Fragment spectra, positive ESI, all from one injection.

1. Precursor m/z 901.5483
above 20% of base peak: m/z 517.2232, 545.2182 [C33H29N4O4+], 546.2213, 605.2397 [C35H33N4O6+], 606.2430, 623.2501 [C35H35N4O7+], 624.2532
5-20%: m/z 499.2131, 503.2477, 518.2270, 529.2233, 535.2345 [C32H31N4O4+], 536.2386 [C29H34N3O7+], 537.2485 [C32H33N4O4+], 538.2576, 547.2299, 562.2202 [C35H32NO6+], 563.2275 [C33H31N4O5+], 564.2318, 565.2407, 573.2134 [C34H29N4O5+], 574.2175, 577.2452 [C34H33N4O5+], 595.2549 [C34H35N4O6+], 607.2531 [C35H35N4O6+], 622.2405, 625.2606, 873.5519 [C54H73N4O6+ (CO lost)]
Interpretation: Likely formula C55H72N4O7 ([M+H]+, ion C55H73N4O7+). Class: Tetrapyrroles and derivatives. Estimated probability 0.89. RT 6.8 min.
Possible structures for C55H72N4O7 [M+H]+ (probability): C=Cc1c(C)c2cc3nc(c4c5[nH]c(cc6nc(cc1[nH]2)C(C=O)=C6CC)c(C)c5C(=O)C4(O)C(=O)OC)C(CCC(=O)OCC=C(C)CCCC(C)CCCC(C)CCCC(C)C)C3C (0.25); none of these (0.75)

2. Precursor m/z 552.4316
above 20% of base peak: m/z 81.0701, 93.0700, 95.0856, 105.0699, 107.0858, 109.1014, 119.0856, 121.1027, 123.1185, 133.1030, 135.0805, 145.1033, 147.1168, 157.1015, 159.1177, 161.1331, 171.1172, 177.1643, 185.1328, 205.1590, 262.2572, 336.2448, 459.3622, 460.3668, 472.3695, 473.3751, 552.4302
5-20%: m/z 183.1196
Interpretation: By mass alone: 171.1172 C13H15+, 161.1331 C12H17+, 159.1177 C12H15+, 157.1015 C12H13+, 147.1168 C11H15+, 135.0805 C9H11O+, 119.0856 C9H11+, 109.1014 C8H13+, 107.0858 C8H11+, 105.0699 C8H9+, 95.0856 C7H11+, 93.0700 C7H9+, 81.0701 C6H9+. RT 6.8 min.

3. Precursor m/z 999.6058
above 20% of base peak: m/z 529.2224, 605.2386, 623.2500 [C31H43O11S+], 624.2559 [C30H44N2O8S2+•], 625.2605
5-20%: m/z 87.0449 [C4H7O2+], 253.1000 [C12H17N2O2S+], 253.1372 [C13H21N2OS+], 281.1335, 491.2100, 499.2225, 500.2248, 530.2352, 551.2352 [C25H43O9S2+], 565.2509 [C26H45O9S2+], 573.2231 [C26H39NO11S+•], 574.2306 [C26H40NO11S+], 606.2528 [C28H46O10S2+•]
below 5%: m/z 117.0916, 269.1315, 285.1624 [C14H25N2O2S+], 325.0872, 427.1909, 503.2148, 518.2338 [C34H32NO4+], 519.2459, 639.2509 [C28H47O12S2+], 721.3344
Interpretation: Tentative composition C52H91N2O12S2+. This scan alone may not settle the call. Estimated probability 0.74. RT 6.8 min.

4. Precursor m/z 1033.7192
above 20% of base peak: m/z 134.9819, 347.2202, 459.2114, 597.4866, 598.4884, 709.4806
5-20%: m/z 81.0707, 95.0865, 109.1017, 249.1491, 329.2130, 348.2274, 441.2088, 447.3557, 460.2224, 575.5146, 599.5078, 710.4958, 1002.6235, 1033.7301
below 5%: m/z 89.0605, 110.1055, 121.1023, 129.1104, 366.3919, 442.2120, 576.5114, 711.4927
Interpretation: By mass alone: 109.1017 C8H13+, 81.0707 C6H9+. RT 6.8 min.

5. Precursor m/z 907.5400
above 20% of base peak: m/z 553.2211 [C33H30N4NaO3+], 554.2246
5-20%: m/z 525.2261, 555.2271, 629.2404, 630.2424, 907.5345 [C55H72N4NaO6+ (precursor)]
below 5%: m/z 524.2166, 526.2283, 596.2561, 597.2335, 628.2523
Interpretation: Likely formula C55H72N4O6 ([M+Na]+, ion C55H72N4NaO6+). This ion alone may not settle the call. Estimated probability 0.70. RT 6.8 min.

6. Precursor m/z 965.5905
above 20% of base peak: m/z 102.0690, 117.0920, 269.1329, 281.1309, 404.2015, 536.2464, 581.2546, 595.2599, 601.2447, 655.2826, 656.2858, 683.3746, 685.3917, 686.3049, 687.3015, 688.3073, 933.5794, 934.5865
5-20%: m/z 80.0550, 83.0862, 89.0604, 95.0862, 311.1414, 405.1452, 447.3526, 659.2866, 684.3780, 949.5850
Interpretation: By mass alone: 95.0862 C7H11+, 89.0604 C4H9O2+, 83.0862 C6H11+. Possible markers: 89.0604 (polyethylene glycol unit). RT 6.8 min.

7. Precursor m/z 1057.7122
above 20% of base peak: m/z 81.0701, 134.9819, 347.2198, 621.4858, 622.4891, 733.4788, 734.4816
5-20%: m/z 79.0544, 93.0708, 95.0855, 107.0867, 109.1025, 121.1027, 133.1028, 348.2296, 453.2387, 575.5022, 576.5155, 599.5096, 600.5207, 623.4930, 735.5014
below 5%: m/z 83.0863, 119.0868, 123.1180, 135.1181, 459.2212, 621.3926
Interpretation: By mass alone: 95.0855 C7H11+, 81.0701 C6H9+, 79.0544 C6H7+. RT 6.9 min.

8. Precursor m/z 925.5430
above 20% of base peak: m/z 477.2681 [C22H38N4NaO6+], 515.2408, 521.2549, 556.1956, 557.1984, 571.2289, 629.2263 [C36H34N2NaO7+], 630.2313 [C36H35N2NaO7+•], 647.2361, 799.5496, 800.5591
5-20%: m/z 497.1931, 499.2548, 503.2518, 522.2687, 543.2460 [C30H36N2NaO6+], 553.2299 [C31H34N2NaO6+], 558.2113, 569.2193 [C33H30N4NaO4+], 570.2124, 573.2511 [C35H33N4O4+], 587.2325, 588.2394 [C37H34NO6+], 631.2385, 646.2504 [C36H37N3NaO7+], 648.2523
below 5%: m/z 478.2753 [C33H36NO2+], 615.2264
Interpretation: Tentative composition C55H74N4NaO7+. This ion alone may not settle the call. Estimated probability 0.60. RT 6.9 min.

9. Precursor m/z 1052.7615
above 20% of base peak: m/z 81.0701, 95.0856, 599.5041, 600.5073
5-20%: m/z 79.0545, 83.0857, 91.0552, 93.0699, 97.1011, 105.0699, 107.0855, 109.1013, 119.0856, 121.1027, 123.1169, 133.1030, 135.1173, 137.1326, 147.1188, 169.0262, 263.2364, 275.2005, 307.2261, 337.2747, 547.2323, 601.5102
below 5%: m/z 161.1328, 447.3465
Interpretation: By mass alone: 137.1326 C10H17+, 135.1173 C10H15+, 123.1169 C9H15+, 119.0856 C9H11+, 109.1013 C8H13+, 107.0855 C8H11+, 105.0699 C8H9+, 97.1011 C7H13+, 95.0856 C7H11+, 93.0699 C7H9+, 83.0857 C6H11+, 81.0701 C6H9+, 79.0545 C6H7+. RT 6.9 min.

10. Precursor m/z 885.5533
above 20% of base peak: m/z 547.2339 [C33H31N4O4+], 548.2368, 607.2549 [C35H35N4O6+], 608.2582
5-20%: m/z 475.2108 [C29H31O6+], 519.2393 [C32H31N4O3+], 549.2394, 579.2604 [C34H35N4O5+], 580.2641, 606.2474 [C35H34N4O6+•], 885.5530 [C55H73N4O6+ (precursor)]
below 5%: m/z 447.2163, 473.1925, 474.2021 [C27H28N3O5+], 520.2422, 609.2622, 857.5567, 858.5593
Interpretation: Likely formula C55H72N4O6 ([M+H]+, ion C55H73N4O6+). Class: Tetrapyrroles and derivatives. Estimated probability 0.89. RT 6.9 min.
Possible structures for C55H72N4O6 [M+H]+ (probability): C=CC1=C(C)C2=NC1=CC1=NC(=C(CC)C1=CO)C=c1[nH]c3c(c1C)C(=O)C(C(=O)OC)C=3C1=NC(=C2)C(C)C1CCC(=O)OCC=C(C)CCCC(C)CCCC(C)CCCC(C)C (0.30); C=CC1=C(C)C2=NC1=CC1=NC(=CC3=NC4=C(C5=NC(=C2)C(C)C5CCC(=O)OCC=C(C)CCCC(C)CCCC(C)CCCC(C)C)C(O)(C(=O)OC)C(=O)C4=C3C)C(CC)=C1C (0.07); C=CC1=C2C=C3N=C(C=c4[nH]c5c(c4C)C(=O)C(C(=O)OC)C=5C4=NC(=CC(=N2)C1=CO)C(C)C4CCC(=O)OCC=C(C)CCCC(C)CCCC(C)CCCC(C)C)C(CC)=C3C (0.04); none of these (0.59)

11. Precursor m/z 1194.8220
above 20% of base peak: m/z 163.1118 [C11H15O+], 219.1745 [C15H23O+ (*Cc1cc(C(C)(C)C)c(O)c(C(C)(C)C)c1)], 563.2282, 564.2330, 619.2887, 675.3515 [C40H51O9+], 729.2936 [C41H45O12+], 731.4139 [C44H59O9+]
5-20%: m/z 83.0492 [C5H7O+], 107.0492 [C7H7O+ hydroxybenzyl], 149.0601 [C9H9O2+], 205.1226 [C13H17O2+], 220.1784, 415.1742 [C23H27O7+], 620.2935, 676.3600 [C40H52O9+•], 730.3087, 732.4169
below 5%: m/z 164.1168, 203.1455, 259.1735, 416.1859, 471.2402, 785.3658, 786.3760, 787.4946, 788.4908, 843.5515
Interpretation: [M+NH4]+ of C73H108O12, probably Antioxidant 1010, CC(C)(C)c1cc(CCC(=O)OCC(COC(=O)CCc2cc(C(C)(C)C)c(O)c(C(C)(C)C)c2)(COC(=O)CCc2cc(C(C)(C)C)c(O)c(C(C)(C)C)c2)COC(=O)CCc2cc(C(C)(C)C)c(O)c(C(C)(C)C)c2)cc(C(C)(C)C)c1O. Estimated probability 0.83. RT 6.9 min.
Possible structures for C73H108O12 [M+NH4]+ (probability): Antioxidant 1010, CC(C)(C)c1cc(CCC(=O)OCC(COC(=O)CCc2cc(C(C)(C)C)c(O)c(C(C)(C)C)c2)(COC(=O)CCc2cc(C(C)(C)C)c(O)c(C(C)(C)C)c2)COC(=O)CCc2cc(C(C)(C)C)c(O)c(C(C)(C)C)c2)cc(C(C)(C)C)c1O (0.83); none of these (0.17)

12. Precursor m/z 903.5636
above 20% of base peak: m/z 503.2442, 504.2479, 521.2610, 536.2405 [C29H34N3O7+], 537.2493 [C32H33N4O4+], 538.2560 [C29H36N3O7+], 539.2601, 547.2338 [C33H31N4O4+], 565.2445 [C33H33N4O5+], 566.2484, 607.2551 [C35H35N4O6+], 608.2594, 625.2657 [C35H37N4O7+], 626.2689, 885.5529 [C55H73N4O6+ (H2O lost)], 886.5590 [C55H74N4O6+•], 903.5641 [C55H75N4O7+ (precursor)]
5-20%: m/z 420.2309, 452.2199, 465.2287, 466.2349 [C26H32N3O5+], 477.2204, 492.2607, 493.2610, 548.2369 [C30H34N3O7+], 581.2766 [C34H37N4O5+], 609.2656, 887.5635
Interpretation: [M+H]+ of C55H74N4O7; a weak lead is C=Cc1c(C)c2cc3nc(c4c5nc(cc6[nH]c(cc1[nH]2)c(C)c6CC)C(C)=C5C(=O)OC4(O)C(=O)OC)C(CCC(=O)OCC=C(C)CCCC(C)CCCC(C)CCCC(C)C)C3C or something close to it. Estimated probability 0.57. RT 7.0 min.
Possible structures for C55H74N4O7 [M+H]+ (probability): C=Cc1c(C)c2cc3nc(c4c5nc(cc6[nH]c(cc1[nH]2)c(C)c6CC)C(C)=C5C(=O)OC4(O)C(=O)OC)C(CCC(=O)OCC=C(C)CCCC(C)CCCC(C)CCCC(C)C)C3C (0.57); none of these (0.43)

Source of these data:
Organism: Zea mays
Mass spectrometer: Q-Exactive
Preparation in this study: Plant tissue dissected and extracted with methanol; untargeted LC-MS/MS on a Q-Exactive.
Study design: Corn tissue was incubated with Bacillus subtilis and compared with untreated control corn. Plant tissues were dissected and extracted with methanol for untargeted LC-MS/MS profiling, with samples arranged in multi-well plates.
Treatment: untreated control
Extract: methanol
Material: corn plant tissue
Project: Corn-Bacillus Interaction V
Keywords: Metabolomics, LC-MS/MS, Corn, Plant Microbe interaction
